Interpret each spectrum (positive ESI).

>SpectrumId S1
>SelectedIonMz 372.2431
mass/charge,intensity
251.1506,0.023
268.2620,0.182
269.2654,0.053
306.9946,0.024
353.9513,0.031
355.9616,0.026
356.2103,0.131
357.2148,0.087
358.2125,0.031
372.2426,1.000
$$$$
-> Composition C25H30N3+; not identified further. A better scan would help confirm this. Retention time: 465 s.

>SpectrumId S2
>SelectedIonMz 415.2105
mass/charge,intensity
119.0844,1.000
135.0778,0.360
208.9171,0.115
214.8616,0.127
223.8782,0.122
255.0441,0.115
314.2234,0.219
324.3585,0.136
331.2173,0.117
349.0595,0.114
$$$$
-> Tentatively Dimethyldibenzylidene sorbitol, Cc1ccc(C2OC3COC(c4ccc(C)c(C)c4)OC3C(C(O)CO)O2)cc1C or a related isomer (C24H30O6, [M+H]+). Some main peaks are unassigned, so the spectrum may be mixed. Retention time: 468 s.

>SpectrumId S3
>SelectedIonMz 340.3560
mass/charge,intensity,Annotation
183.1984,0.030,
186.2215,0.249,C12H28N+
187.2320,0.030,
198.1841,0.036,C12H24NO+
200.2002,0.123,C12H26NO+
201.2064,0.044,
201.9258,0.033,
202.2257,0.036,
205.0145,0.032,
340.3546,1.000,C22H46NO+ precursor
$$$$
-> Tentative composition C22H46NO+. (p = 0.80). Retention time: 504 s.

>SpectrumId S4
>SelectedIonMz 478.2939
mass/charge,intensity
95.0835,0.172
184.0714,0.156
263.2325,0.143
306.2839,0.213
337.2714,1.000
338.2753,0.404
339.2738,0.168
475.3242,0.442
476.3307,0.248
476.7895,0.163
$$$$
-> Tentative composition C23H45NO7P+. Retention time: 504 s.

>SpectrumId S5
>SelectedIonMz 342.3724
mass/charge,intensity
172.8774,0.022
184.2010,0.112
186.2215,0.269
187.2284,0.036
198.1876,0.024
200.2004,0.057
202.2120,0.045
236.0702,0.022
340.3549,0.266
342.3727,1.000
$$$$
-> Tentative composition C22H48NO+. A better scan would help confirm this. Retention time: 507 s.

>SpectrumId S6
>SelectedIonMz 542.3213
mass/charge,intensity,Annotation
104.1068,0.540,C5H14NO+
146.9818,0.251,C2H5NaO4P+
184.0727,0.248,
240.0899,0.108,
337.2705,0.258,
338.2726,0.141,
483.2465,1.000,C23H41NaO7P+
484.2484,0.346,
485.2517,0.115,
542.3215,0.258,C26H50NNaO7P+ precursor
$$$$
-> Tentatively the lipid LPC 18:2 (C26H50NO7P, [M+Na]+). A better scan would help confirm this. (p = 0.55). Retention time: 507 s.

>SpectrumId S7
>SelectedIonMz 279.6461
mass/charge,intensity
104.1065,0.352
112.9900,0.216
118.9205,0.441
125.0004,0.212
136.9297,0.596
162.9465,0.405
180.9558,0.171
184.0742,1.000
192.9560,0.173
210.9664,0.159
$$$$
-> Unassigned. Retention time: 508 s.

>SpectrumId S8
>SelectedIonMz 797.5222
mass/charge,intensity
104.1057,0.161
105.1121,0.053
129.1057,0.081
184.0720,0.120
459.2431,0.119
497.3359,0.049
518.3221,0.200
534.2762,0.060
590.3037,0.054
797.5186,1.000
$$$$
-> Fragments with one fitting formula: 104.1057 C5H14NO+. Retention time: 519 s.

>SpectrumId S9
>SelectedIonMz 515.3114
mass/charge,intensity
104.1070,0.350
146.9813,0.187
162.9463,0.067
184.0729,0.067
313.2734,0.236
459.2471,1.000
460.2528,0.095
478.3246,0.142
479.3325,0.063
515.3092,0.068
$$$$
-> Neutral losses: C4H8 to 459.2471. Fragments with one fitting formula: 104.1070 C5H14NO+. Retention time: 520 s.

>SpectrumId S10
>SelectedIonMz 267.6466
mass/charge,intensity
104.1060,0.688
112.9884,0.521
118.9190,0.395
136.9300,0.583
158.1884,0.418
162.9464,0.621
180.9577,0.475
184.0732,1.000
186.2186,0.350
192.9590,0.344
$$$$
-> Reads as inorganic or metal-containing ion. A better scan would help confirm this. (p = 0.78). Retention time: 521 s.

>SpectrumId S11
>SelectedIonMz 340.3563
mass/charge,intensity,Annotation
99.0808,0.150,C6H11O+
101.1328,0.067,C7H17+
155.1420,1.000,C10H19O+
156.1452,0.090,
186.2222,0.614,C12H28N+
187.2256,0.117,
192.9608,0.074,
259.1479,0.078,
313.2108,0.093,
340.3571,0.647,C22H46NO+ precursor
$$$$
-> Tentative composition C22H46NO+. (p = 0.80). Retention time: 524 s.

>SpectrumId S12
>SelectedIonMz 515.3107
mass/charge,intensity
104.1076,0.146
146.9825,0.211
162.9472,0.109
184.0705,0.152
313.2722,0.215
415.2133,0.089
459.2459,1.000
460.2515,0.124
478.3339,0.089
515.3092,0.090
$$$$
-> Neutral losses: C4H8 to 459.2459. Fragments with one fitting formula: 104.1076 C5H14NO+. Retention time: 525 s.

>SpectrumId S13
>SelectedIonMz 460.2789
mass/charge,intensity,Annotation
136.9319,0.129,
176.9919,0.559,C3H7NaO5P+
195.0011,0.136,C3H9NaO6P+
210.9712,0.137,
266.2829,0.143,C18H36N+
337.2651,0.124,
417.2384,1.000,C19H39NaO6P+
418.2369,0.283,
433.2096,0.232,
436.2491,0.113,
$$$$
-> Tentatively the lipid LPE O-16:1 (C21H44NO6P, [M+Na]+). (p = 0.58). Retention time: 531 s.

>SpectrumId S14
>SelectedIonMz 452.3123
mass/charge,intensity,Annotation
142.0230,0.108,
155.0106,0.085,C3H8O5P+
280.2990,1.000,C19H38N+
281.3019,0.182,
298.3131,0.254,
299.3084,0.121,
333.1885,0.090,
338.2798,0.100,C17H41NO3P+
434.2936,0.106,
452.3104,0.146,C22H47NO6P+ precursor
$$$$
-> Tentatively the lipid LPE O-17:1 (C22H46NO6P, [M+H]+). (p = 0.58). Retention time: 553 s.

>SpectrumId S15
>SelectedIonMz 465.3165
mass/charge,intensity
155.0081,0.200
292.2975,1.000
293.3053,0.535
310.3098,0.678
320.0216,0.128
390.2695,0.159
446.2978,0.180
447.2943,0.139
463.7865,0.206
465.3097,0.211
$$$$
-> Tentative composition C23H47NO6P+. The selected precursor is its M+1 isotope peak. (p = 0.76). Retention time: 554 s.

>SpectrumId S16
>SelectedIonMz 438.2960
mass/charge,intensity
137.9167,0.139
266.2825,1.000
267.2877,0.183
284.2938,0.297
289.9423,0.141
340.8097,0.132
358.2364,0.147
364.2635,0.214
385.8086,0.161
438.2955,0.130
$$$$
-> Tentative composition C21H45NO6P+. Retention time: 563 s.

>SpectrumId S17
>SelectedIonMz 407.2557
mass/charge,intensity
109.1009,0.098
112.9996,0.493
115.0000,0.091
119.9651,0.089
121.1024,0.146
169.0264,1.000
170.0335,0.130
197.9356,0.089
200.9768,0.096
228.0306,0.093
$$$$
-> Fragments with one fitting formula: 109.1009 C8H13+. Retention time: 565 s.

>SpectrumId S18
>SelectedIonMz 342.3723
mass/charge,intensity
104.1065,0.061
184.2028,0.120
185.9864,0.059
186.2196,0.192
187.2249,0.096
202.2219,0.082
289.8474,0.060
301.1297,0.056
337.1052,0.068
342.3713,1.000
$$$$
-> Tentative composition C22H48NO+. Retention time: 566 s.

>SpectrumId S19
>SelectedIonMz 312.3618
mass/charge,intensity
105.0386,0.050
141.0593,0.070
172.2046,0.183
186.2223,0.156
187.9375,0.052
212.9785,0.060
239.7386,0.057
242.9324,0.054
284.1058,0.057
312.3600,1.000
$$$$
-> Tentative composition C21H46N+. Retention time: 586 s.

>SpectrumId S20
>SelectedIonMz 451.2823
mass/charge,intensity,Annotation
109.1037,0.060,
112.9988,0.485,CH6O4P+
121.0986,0.080,
125.0974,0.065,
151.0149,0.067,C4H8O4P+
169.0252,1.000,C4H10O5P+
187.0348,0.073,C4H12O6P+
265.2500,0.067,C18H33O+
339.2881,0.631,C21H39O3+
340.2922,0.171,
$$$$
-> Tentatively CCCCCCCCC=CCCCCCCCC(=O)OCC(O)COP(=O)(O)OC or a related isomer (C22H43O7P, [M+H]+). Likely class: Glycerophospholipids. (p = 0.50). Retention time: 589 s.
Structure candidates for C22H43O7P [M+H]+, most likely first: CCCCCCCCC=CCCCCCCCC(=O)OCC(O)COP(=O)(O)OC, p=0.50; CCCCCCCCC=CCCCCCCCC(=O)OC(CO)COP(=O)(O)OC, p=0.08; something else, p=0.42

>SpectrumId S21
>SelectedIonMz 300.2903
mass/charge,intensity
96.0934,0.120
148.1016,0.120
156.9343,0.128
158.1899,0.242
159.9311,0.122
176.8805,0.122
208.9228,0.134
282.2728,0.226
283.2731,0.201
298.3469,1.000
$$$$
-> Tentative composition C18H38NO2+. Some main peaks are unassigned, so the spectrum may be mixed. Retention time: 590 s.

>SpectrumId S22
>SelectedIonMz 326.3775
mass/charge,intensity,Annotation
121.1061,0.035,
127.0291,0.037,
184.2209,0.035,
186.2205,1.000,C12H28N+
187.2241,0.120,
201.9570,0.035,
244.9217,0.035,
282.1634,0.037,
309.1707,0.038,
326.3750,0.664,C22H48N+ precursor
$$$$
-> Tentatively Didecyl-dimethylammonium, CCCCCCCCCC[N+](C)(C)CCCCCCCCCC or a related isomer (C22H48N, [M]+). Likely class: Organonitrogen compounds. (p = 0.51). Retention time: 593 s.
Structure candidates for C22H48N [M]+, most likely first: Didecyl-dimethylammonium, CCCCCCCCCC[N+](C)(C)CCCCCCCCCC, p=0.51; something else, p=0.49

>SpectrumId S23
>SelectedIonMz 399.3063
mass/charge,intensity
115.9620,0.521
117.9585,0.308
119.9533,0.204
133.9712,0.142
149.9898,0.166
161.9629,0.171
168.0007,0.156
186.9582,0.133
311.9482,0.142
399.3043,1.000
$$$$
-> Tentative composition C21H44NaO5+. This ion alone may not settle the call. Some main peaks are unassigned, so the spectrum may be mixed. Retention time: 603 s.

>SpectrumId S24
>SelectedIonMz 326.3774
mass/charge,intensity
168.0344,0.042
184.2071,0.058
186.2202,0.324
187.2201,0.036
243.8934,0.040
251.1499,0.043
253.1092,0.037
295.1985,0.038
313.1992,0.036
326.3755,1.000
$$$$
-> Tentatively Didecyl-dimethylammonium, CCCCCCCCCC[N+](C)(C)CCCCCCCCCC or a related isomer (C22H48N, [M]+). Retention time: 675 s.

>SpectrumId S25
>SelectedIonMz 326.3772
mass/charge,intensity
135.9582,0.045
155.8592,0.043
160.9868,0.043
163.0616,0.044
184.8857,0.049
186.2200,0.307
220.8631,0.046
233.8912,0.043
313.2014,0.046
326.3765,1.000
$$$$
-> Tentatively Didecyl-dimethylammonium, CCCCCCCCCC[N+](C)(C)CCCCCCCCCC or a related isomer (C22H48N, [M]+). Retention time: 683 s.

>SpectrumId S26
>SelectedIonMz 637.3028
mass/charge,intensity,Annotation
147.1172,0.125,C11H15+
239.0478,0.211,
337.0233,0.670,
393.0862,0.279,C15H23O8P2+
469.1190,0.214,C21H27O8P2+
525.1776,0.449,C25H35O8P2+
581.2412,1.000,C29H43O8P2+
582.2455,0.426,
583.2486,0.150,
637.3019,0.371,C33H51O8P2+ precursor
$$$$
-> Tentative composition C33H51O8P2+. (p = 0.58). Retention time: 704 s.
Structure candidates for C33H50O8P2 [M+H]+, most likely first: CC(C)(C)c1ccc(OP2(=O)OCC3(CO2)COP(=O)(Oc2ccc(C(C)(C)C)cc2C(C)(C)C)OC3)c(C(C)(C)C)c1, p=0.47; something else, p=0.53

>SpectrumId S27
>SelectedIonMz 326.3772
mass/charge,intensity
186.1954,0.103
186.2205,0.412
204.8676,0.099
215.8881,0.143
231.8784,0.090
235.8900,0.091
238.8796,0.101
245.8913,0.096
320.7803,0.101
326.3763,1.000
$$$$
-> Tentatively Didecyl-dimethylammonium, CCCCCCCCCC[N+](C)(C)CCCCCCCCCC or a related isomer (C22H48N, [M]+). Retention time: 715 s.

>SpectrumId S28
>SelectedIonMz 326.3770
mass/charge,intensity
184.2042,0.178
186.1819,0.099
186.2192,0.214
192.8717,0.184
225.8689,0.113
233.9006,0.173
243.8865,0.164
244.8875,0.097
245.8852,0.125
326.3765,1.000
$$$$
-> Tentative composition C22H48N+. Retention time: 749 s.

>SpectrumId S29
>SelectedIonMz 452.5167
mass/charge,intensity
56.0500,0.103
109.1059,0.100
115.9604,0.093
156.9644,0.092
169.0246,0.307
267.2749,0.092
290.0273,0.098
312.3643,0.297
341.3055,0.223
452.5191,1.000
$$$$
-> Fragments with one fitting formula: 56.0500 C3H6N+. Retention time: 760 s.

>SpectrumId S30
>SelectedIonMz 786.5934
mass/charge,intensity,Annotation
111.0813,0.065,C7H11O+
155.0155,0.081,
184.0719,1.000,C5H15NO4P+
185.0792,0.087,C9H13O4+
186.0723,0.098,
341.3080,0.067,
579.5245,0.071,
603.5353,0.113,
603.6027,0.074,C41H79O2+
605.5461,0.353,C39H73O4+
$$$$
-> Tentative composition C44H85NO8P+. (p = 0.74). Retention time: 773 s.

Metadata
Source: Homo sapiens
Acquired on: maXis
Preparation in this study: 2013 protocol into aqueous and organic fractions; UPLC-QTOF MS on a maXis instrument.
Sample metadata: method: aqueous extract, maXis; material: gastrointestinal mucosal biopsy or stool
Project: Human dataset
